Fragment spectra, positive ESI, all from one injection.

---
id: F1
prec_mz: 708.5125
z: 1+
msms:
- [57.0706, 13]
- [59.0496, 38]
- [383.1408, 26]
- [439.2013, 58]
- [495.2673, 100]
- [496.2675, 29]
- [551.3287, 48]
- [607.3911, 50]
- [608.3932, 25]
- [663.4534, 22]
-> Losses from the precursor: C2H7N to 663.4534. Fragments with one fitting formula: 59.0496 C3H7O+, 57.0706 C4H9+. RT = 7.2 min

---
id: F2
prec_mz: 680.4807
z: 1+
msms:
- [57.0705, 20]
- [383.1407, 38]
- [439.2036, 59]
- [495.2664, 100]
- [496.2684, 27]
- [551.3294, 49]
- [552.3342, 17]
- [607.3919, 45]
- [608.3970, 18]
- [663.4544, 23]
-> Likely Tris(2,4-di-tert-butylphenyl)phosphate, CC(C)(C)c1ccc(OP(=O)(Oc2ccc(C(C)(C)C)cc2C(C)(C)C)Oc2ccc(C(C)(C)C)cc2C(C)(C)C)c(C(C)(C)C)c1 (C42H63O4P, [M+NH4]+). Likely class: Organic phosphoric acids and derivatives. (p = 0.86). RT = 7.2 min.
Assigned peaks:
- 663.4544 C42H64O4P+ loss of NH3
- 607.3919 C38H56O4P+ loss of C4H11N
- 551.3294 C34H48O4P+
- 495.2664 C30H40O4P+
- 439.2036 C26H32O4P+
- 383.1407 C22H24O4P+
- 57.0705 C4H9+ (*C(C)(C)C)
Structure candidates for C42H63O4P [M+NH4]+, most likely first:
- Tris(2,4-di-tert-butylphenyl)phosphate, CC(C)(C)c1ccc(OP(=O)(Oc2ccc(C(C)(C)C)cc2C(C)(C)C)Oc2ccc(C(C)(C)C)cc2C(C)(C)C)c(C(C)(C)C)c1, p=0.86
- none of these, p=0.14

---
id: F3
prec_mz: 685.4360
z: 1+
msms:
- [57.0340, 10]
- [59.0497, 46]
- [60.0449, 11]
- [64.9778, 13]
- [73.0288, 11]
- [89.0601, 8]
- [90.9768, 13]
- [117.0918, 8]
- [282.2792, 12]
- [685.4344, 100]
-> Likely Tris(2,4-di-tert-butylphenyl)phosphate, CC(C)(C)c1ccc(OP(=O)(Oc2ccc(C(C)(C)C)cc2C(C)(C)C)Oc2ccc(C(C)(C)C)cc2C(C)(C)C)c(C(C)(C)C)c1 (C42H63O4P, [M+Na]+). Likely class: Organic phosphoric acids and derivatives. This ion alone may not settle the call. (p = 0.79). RT = 7.2 min.
Assigned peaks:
- 685.4344 C42H63NaO4P+ precursor
- 59.0497 C3H7O+
- 57.0340 C3H5O+

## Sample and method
Organism: Homo sapiens
Acquired on: Q Exactive
Sample: extract: ethanol-water (9:1); time: day 14; material: arm skin swab; method: C18 reverse phase, positive ESI, Q Exactive
